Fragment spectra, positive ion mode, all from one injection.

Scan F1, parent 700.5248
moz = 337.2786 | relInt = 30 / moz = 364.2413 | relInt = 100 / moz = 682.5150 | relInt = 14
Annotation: Best ion formula, uncertain: C39H75NO7P+. Eluted at 20.3 min.

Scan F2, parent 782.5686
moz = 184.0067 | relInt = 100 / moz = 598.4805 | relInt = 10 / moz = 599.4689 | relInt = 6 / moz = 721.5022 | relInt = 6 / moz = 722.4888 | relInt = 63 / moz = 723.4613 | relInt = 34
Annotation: Probably PC 36:4, C44H80NO8P, as [M+H]+. A better scan would help confirm this. Confidence 0.70. Eluted at 19.1 min.
Fragment ions: m/z 722.4888 C41H71O8P+•

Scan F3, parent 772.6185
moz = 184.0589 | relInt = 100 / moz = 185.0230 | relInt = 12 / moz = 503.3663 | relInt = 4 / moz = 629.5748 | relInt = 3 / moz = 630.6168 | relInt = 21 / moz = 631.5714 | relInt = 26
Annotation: Composition C44H87NO7P+; not identified further. A better scan would help confirm this. Eluted at 21.5 min.

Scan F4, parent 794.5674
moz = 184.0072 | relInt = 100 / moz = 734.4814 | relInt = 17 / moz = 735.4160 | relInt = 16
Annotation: Best ion formula, uncertain: C45H81NO8P+. A better scan would help confirm this. Confidence 0.70. Eluted at 17.9 min.

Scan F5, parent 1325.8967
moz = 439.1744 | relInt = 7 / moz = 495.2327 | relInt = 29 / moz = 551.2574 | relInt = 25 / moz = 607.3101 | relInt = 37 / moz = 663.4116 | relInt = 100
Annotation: Best ion formula, uncertain: C84H127O8P2+. This ion alone may not settle the call. Some main peaks are unassigned, so the spectrum may be mixed. Eluted at 20.9 min.

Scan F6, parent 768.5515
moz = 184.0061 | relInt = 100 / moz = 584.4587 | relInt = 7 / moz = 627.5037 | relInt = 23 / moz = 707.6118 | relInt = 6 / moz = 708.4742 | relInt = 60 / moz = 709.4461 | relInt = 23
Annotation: Best ion formula, uncertain: C43H79NO8P+. Eluted at 17.6 min.

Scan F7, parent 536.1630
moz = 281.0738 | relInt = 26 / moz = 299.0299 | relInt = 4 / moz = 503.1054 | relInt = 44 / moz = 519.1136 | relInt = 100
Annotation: Reads as siloxane background ion. A better scan would help confirm this. Confidence 0.93. Eluted at 18.5 min.

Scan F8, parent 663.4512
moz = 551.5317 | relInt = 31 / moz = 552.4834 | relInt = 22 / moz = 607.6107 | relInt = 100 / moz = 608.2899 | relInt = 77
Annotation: Composition C42H64O4P+; not identified further. A better scan would help confirm this. Some main peaks are unassigned, so the spectrum may be mixed. Eluted at 20.9 min.

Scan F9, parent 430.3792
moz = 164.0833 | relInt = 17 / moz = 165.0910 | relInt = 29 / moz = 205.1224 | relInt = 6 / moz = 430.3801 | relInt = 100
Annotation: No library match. Tentative formulas, best first: C25H53NO2P+, score 0.12. Fragments with one fitting formula: 165.0910 C10H13O2+. Eluted at 19.6 min.

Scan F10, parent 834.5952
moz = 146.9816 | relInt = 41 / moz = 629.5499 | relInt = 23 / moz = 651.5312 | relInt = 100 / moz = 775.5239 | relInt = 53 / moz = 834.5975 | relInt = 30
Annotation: Best ion formula, uncertain: C46H86NNaO8P+. Confidence 0.59. Eluted at 21.1 min.
Fragment ions: m/z 146.9816 C2H5NaO4P+; m/z 775.5239 C43H77NaO8P+ (C3H9N lost); m/z 834.5975 precursor

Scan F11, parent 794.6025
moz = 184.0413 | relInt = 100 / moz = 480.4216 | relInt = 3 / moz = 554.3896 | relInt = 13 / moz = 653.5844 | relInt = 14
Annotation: Best ion formula, uncertain: C46H85NO7P+. Some main peaks are unassigned, so the spectrum may be mixed. Eluted at 20.8 min.

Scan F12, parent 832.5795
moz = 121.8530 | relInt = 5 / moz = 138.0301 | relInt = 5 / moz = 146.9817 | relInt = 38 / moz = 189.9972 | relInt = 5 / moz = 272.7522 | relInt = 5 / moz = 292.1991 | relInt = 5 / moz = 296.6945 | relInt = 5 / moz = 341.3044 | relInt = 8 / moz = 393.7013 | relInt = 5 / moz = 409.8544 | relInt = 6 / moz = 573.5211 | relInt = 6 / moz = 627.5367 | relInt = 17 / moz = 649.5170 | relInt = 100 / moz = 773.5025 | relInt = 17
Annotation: Composition C46H84NNaO8P+; not identified further. Likely class: Glycerophospholipids. Confidence 0.91. Eluted at 20.4 min.
Fragment ions: m/z 146.9817 C2H5NaO4P+; m/z 341.3044 C21H41O3+; m/z 573.5211 C36H70NaO3+

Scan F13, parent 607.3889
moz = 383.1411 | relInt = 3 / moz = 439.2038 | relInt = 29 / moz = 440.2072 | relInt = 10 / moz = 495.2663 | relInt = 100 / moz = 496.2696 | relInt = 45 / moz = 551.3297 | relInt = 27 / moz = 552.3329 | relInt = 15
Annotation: Ion C38H56O4P+, likely [M+H]+ of C38H55O4P; structure open. Likely class: Organic phosphoric acids and derivatives. Confidence 0.85. Eluted at 20.9 min.
Possible structures for C38H55O4P [M+H]+ (probability): CC(C)(C)c1ccc(OP(=O)(Oc2ccc(C(C)(C)C)cc2C(C)(C)C)Oc2ccc(C(C)(C)C)cc2C(C)(C)C)cc1 (in silico), p=0.20; not listed, p=0.80
Fragment ions: m/z 439.2038 C26H32O4P+ (C12H24 lost); m/z 495.2663 C30H40O4P+ (C8H16 lost); m/z 551.3297 C34H48O4P+ (C4H8 lost)

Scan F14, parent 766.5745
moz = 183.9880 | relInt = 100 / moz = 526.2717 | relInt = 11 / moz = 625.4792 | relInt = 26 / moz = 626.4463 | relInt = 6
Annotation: Best ion formula, uncertain: C44H81NO7P+. A better scan would help confirm this. Eluted at 19.4 min.

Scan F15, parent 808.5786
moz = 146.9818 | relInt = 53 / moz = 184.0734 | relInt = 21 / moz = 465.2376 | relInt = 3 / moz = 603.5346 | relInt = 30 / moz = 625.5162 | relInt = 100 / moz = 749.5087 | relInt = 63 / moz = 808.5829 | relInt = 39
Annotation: Best ion formula, uncertain: C44H84NNaO8P+. Likely class: Glycerophospholipids. Confidence 0.64. Eluted at 20.8 min.
Fragment ions: m/z 146.9818 C2H5NaO4P+; m/z 603.5346 C39H71O4+; m/z 749.5087 C41H75NaO8P+ (C3H9N lost); m/z 808.5829 precursor

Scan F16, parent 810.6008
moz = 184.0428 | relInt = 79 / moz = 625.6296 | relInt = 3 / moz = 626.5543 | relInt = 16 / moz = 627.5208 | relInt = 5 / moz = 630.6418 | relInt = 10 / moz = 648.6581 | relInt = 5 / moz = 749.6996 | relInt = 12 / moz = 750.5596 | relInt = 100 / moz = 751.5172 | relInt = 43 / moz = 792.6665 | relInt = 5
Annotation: Best ion formula, uncertain: C46H85NO8P+. Eluted at 20.8 min.

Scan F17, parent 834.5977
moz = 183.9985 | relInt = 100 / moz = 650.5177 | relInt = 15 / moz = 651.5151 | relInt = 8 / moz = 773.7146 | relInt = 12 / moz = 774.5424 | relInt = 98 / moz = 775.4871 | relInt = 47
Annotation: Best ion formula, uncertain: C48H85NO8P+. A better scan would help confirm this. Eluted at 19.5 min.

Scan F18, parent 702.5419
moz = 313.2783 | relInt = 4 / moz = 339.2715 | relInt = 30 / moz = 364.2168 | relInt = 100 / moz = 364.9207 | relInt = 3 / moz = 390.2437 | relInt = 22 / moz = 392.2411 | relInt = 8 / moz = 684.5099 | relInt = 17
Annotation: Composition C39H77NO7P+; not identified further. A better scan would help confirm this. Confidence 0.96. Eluted at 21.6 min.
Fragment ions: m/z 364.2168 C21H33O3P+•; m/z 684.5099 C39H73O7P+•

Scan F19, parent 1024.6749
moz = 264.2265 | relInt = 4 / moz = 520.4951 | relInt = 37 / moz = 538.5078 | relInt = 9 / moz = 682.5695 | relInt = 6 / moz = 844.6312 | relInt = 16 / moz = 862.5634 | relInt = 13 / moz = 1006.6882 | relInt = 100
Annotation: Best ion formula, uncertain: C52H98NO18+. Some main peaks are unassigned, so the spectrum may be mixed. Eluted at 17.5 min.

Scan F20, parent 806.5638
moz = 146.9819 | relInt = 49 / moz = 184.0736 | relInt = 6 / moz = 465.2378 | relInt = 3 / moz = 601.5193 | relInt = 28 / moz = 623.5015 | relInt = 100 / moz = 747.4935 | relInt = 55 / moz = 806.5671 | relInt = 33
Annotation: Probably PC 36:3, C44H82NO8P, as [M+Na]+. Confidence 0.84. Eluted at 19.0 min.
Fragment ions: m/z 146.9819 C2H5NaO4P+; m/z 601.5193 C39H69O4+; m/z 747.4935 C41H73NaO8P+ (C3H9N lost); m/z 806.5671 precursor

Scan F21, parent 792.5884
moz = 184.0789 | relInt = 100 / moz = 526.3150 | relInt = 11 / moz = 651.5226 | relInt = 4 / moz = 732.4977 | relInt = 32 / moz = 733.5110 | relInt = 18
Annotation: Best ion formula, uncertain: C46H83NO7P+. A better scan would help confirm this. Some main peaks are unassigned, so the spectrum may be mixed. Eluted at 19.7 min.

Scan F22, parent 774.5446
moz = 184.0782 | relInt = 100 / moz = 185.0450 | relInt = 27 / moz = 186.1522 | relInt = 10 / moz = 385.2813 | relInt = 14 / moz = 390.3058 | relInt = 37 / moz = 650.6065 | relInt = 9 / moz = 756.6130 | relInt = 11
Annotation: Best ion formula, uncertain: C45H77NO7P+. A better scan would help confirm this. Some main peaks are unassigned, so the spectrum may be mixed. Eluted at 19.7 min.

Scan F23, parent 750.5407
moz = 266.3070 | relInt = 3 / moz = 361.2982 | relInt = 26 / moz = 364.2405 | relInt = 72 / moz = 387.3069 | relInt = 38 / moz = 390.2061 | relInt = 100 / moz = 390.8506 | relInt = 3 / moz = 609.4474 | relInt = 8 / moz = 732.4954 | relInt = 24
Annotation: Best ion formula, uncertain: C43H77NO7P+. A better scan would help confirm this. Confidence 0.82. Eluted at 20.1 min.
Fragment ions: m/z 361.2982 C23H39NO2+•; m/z 390.2061 C25H28NO3+

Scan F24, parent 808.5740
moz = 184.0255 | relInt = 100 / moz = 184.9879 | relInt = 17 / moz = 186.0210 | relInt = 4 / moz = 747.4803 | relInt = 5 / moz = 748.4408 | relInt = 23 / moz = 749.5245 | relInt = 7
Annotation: Best ion formula, uncertain: C46H81NO8P+. What was isolated is the M+2 isotope of that ion. Eluted at 17.4 min.

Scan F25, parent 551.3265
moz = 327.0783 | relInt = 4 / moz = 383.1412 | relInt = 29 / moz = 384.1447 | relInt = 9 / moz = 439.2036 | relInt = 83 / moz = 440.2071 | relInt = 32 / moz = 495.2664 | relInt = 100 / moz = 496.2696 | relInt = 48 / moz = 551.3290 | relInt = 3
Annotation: Ion C34H48O4P+, likely [M+H]+ of C34H47O4P; structure open. A better scan would help confirm this. Confidence 0.70. Eluted at 20.9 min.
Possible structures for C34H47O4P [M+H]+ (probability): bis(2,4-ditert-butylphenyl) phenyl phosphate, CC(C)(C)c1ccc(OP(=O)(Oc2ccccc2)Oc2ccc(C(C)(C)C)cc2C(C)(C)C)c(C(C)(C)C)c1, p=0.17; not listed, p=0.83
Fragment ions: m/z 327.0783 C18H16O4P+; m/z 383.1412 C22H24O4P+ (C12H24 lost); m/z 439.2036 C26H32O4P+ (C8H16 lost); m/z 495.2664 C30H40O4P+ (C4H8 lost); m/z 551.3290 precursor

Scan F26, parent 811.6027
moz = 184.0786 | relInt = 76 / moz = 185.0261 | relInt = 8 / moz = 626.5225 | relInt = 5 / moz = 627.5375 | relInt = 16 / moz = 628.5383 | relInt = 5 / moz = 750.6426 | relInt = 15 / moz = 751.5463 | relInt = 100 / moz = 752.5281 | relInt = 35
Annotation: Best ion formula, uncertain: C46H85NO8P+. What was isolated is the M+1 isotope of that ion. Eluted at 20.8 min.

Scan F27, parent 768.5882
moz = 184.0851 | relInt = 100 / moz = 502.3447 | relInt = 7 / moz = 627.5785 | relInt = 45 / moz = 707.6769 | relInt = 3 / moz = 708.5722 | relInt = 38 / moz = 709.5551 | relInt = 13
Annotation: Tentatively the lipid PC 36:2 (C44H84NO8P, [M+H-H2O]+). A better scan would help confirm this. Confidence 0.67. Eluted at 20.0 min.
Fragment ions: m/z 709.5551 C42H78O6P+ (C2H5NO lost)

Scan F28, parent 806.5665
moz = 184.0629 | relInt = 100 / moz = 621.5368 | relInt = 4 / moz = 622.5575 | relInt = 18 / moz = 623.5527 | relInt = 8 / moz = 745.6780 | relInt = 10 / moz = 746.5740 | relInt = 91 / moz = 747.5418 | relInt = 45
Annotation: Best ion formula, uncertain: C46H81NO8P+. A better scan would help confirm this. Some main peaks are unassigned, so the spectrum may be mixed. Eluted at 17.5 min.

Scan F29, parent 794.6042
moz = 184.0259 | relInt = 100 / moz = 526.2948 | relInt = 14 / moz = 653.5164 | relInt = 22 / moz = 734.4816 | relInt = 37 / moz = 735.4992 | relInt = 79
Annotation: Best ion formula, uncertain: C44H86NNaO7P+. This ion alone may not settle the call. Eluted at 21.4 min.

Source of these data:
Organism: Homo sapiens
This injection: extract: modified Folch chloroform/methanol; material: plasma; method: LC-MS positive mode, Orbitrap Velos, CSH column
Dataset: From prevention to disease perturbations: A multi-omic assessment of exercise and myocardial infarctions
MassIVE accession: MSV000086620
